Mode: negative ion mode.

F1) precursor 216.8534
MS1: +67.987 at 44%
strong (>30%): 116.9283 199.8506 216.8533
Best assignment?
Reads as inorganic or metal-containing ion. Estimated probability 0.80. Observed at 431 s. Energy setting: 30.

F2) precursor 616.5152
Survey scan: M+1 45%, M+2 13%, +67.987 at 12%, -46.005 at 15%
strong (>30%): 350.2361 570.5095 [C34H68NO5- loss of CH2O2]
medium (5-30%): 271.2268 [C16H31O3-] 314.2691 [C18H36NO3-] 326.2679 351.2382 364.2516 465.3019 571.5128
What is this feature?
Composition C35H70NO7-; not identified further. Class: Sphingolipids. Estimated probability 0.99. Observed at 431 s. Energy setting: 30.

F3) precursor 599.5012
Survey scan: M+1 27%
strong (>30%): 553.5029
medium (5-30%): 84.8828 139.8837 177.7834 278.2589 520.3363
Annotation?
Reads as inorganic or metal-containing ion. Estimated probability 0.65. Observed at 431 s. Energy setting: 30.

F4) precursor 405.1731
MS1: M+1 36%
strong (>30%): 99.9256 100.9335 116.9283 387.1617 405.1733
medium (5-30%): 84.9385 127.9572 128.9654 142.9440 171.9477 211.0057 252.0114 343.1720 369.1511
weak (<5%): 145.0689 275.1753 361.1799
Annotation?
Mass differences fit H2O to 387.1617, 2 H2O to 369.1511. Observed at 431 s. Energy setting: 30.

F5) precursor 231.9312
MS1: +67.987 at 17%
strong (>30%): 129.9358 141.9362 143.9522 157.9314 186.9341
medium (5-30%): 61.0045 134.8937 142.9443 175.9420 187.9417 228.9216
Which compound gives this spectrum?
Reads as inorganic or metal-containing ion. Estimated probability 0.80. Observed at 432 s. Energy setting: 30.

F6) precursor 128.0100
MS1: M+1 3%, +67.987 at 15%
strong (>30%): 41.9985 [CNO- loss of C2H2N2O2] 84.9386 128.0099 [C3H2N3O3- precursor]
medium (5-30%): 85.0042 [C2HN2O2- loss of HNCO]
Annotation?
Composition C3H2N3O3-; not identified further. Estimated probability 1.00. Observed at 432 s. Energy setting: 30.

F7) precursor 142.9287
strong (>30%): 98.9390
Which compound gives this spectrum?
Reads as inorganic or metal-containing ion. This scan alone may not settle the call. Estimated probability 0.78. Observed at 432 s. Energy setting: 30.

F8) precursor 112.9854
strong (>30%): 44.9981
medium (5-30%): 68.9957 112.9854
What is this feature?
Tentative composition C2F3O2-. Much of the strong signal is not assigned to this ion. Observed at 433 s. Energy setting: 30.

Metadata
Species: Mus musculus
Mass spectrometer: Thermo Orbitrap Exploris 120
Treatment: saline control (gavage)
Time: 8 weeks
Dose: 0 mg/kg
Material: ileal contents
Extract: 80% methanol-water
Strain: C57BL/6J
Data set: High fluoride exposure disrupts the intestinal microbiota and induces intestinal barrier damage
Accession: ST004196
